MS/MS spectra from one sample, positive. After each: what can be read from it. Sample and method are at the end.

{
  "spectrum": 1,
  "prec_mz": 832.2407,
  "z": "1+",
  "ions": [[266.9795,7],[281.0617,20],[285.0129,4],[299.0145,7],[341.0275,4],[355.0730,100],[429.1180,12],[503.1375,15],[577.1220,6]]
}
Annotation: Reads as siloxane background ion. This scan alone may not settle the call. RT = 1428 s

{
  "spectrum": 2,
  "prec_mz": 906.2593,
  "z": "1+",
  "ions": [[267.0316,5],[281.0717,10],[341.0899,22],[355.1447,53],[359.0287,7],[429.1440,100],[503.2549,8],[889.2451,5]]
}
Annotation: Reads as siloxane background ion. This scan alone may not settle the call. RT = 1462 s

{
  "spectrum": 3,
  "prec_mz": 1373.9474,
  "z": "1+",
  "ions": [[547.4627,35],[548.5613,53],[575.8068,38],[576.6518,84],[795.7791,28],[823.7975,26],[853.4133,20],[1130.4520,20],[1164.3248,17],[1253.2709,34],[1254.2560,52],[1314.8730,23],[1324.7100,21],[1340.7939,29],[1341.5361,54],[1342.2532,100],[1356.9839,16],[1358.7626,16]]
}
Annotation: Ion formula probably C75H139O17P2+. Another ion of the same compound would help confirm this. Much of the strong signal is not assigned to this ion. RT = 1469 s

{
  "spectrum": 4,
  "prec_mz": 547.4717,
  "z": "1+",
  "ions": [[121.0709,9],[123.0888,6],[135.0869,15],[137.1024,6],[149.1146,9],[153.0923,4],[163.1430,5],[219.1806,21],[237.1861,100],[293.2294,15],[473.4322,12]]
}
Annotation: Ion formula probably C35H63O4+. RT = 1438 s.
Peaks: 237.1861: C15H25O2+

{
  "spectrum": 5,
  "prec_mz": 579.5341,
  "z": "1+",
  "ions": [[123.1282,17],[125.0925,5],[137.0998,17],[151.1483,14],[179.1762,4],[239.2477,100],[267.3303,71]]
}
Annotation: Composition C37H71O4+; not identified further. This scan alone may not settle the call. RT = 1461 s

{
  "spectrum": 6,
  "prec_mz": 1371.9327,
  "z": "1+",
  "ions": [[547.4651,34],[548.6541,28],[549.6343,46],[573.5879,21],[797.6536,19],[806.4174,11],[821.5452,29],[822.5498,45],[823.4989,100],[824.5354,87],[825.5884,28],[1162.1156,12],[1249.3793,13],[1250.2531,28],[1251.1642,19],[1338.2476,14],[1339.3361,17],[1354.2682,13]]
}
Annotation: Ion formula probably C75H137O17P2+. Another ion of the same compound would help confirm this. Much of the strong signal is not assigned to this ion. RT = 1447 s

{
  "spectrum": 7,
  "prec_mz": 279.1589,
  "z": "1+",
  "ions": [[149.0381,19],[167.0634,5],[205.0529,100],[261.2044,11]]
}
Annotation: Composition C16H23O4+; not identified further. This scan alone may not settle the call. Much of the strong signal is not assigned to this ion. RT = 1444 s

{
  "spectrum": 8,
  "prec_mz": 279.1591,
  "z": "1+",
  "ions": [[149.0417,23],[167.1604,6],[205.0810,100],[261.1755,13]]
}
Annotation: Composition C16H23O4+; not identified further. This scan alone may not settle the call. Much of the strong signal is not assigned to this ion. RT = 1467 s

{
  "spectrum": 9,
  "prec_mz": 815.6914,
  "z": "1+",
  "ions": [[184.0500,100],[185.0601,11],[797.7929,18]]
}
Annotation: A weak lead: SM 42:2;O2, C47H93N2O6P, [M+H]+. The selected precursor is its M+2 isotope peak. RT = 1417 s

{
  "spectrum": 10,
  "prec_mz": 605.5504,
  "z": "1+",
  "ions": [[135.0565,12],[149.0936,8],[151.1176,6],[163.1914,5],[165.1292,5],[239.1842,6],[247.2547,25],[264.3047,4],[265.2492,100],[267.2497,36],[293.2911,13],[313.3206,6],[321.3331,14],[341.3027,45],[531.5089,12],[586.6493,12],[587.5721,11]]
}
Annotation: Ion formula probably C39H73O4+. RT = 1467 s

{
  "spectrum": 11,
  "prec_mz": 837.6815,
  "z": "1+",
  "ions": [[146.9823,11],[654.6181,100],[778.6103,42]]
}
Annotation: Probably SM 42:1;O2, C47H95N2O6P, as [M+Na]+. RT = 1464 s.
Peaks: 778.6103: C44H86NNaO6P+ (C3H9N lost); 146.9823: C2H5NaO4P+

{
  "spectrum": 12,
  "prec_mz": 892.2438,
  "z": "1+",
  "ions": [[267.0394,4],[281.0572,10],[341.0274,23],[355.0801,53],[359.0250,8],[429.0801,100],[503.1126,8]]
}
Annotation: Reads as siloxane background ion. This scan alone may not settle the call. RT = 1441 s

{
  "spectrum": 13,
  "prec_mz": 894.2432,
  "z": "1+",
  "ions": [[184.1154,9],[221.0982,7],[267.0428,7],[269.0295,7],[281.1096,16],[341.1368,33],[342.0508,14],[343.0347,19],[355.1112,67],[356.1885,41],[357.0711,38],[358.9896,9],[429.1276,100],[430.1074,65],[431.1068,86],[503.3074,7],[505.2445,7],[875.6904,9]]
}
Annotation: Reads as siloxane background ion. This scan alone may not settle the call. RT = 1441 s

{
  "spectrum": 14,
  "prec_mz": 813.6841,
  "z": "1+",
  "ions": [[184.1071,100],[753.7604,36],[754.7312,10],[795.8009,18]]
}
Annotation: Ion formula probably C47H94N2O6P+. Much of the strong signal is not assigned to this ion. RT = 1433 s

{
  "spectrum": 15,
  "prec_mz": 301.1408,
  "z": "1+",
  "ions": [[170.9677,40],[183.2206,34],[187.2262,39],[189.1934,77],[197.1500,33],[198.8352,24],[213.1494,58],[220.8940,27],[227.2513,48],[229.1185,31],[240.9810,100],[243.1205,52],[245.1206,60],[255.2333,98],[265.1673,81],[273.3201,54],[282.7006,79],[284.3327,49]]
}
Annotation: Ion formula probably C16H22NaO4+. Much of the strong signal is not assigned to this ion. RT = 1439 s

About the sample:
Species: Homo sapiens
MS platform: LTQ Orbitrap Velos
Material: hepatocarcinoma cell line cells
Treatment: mock infection (no virus)
Time: 48 h
Method: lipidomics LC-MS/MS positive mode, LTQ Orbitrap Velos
Extract: chloroform/methanol lipid phase (MPLEx)
Dataset: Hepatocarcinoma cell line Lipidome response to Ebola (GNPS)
Keywords: omics, lipidomics, Ebola
MassIVE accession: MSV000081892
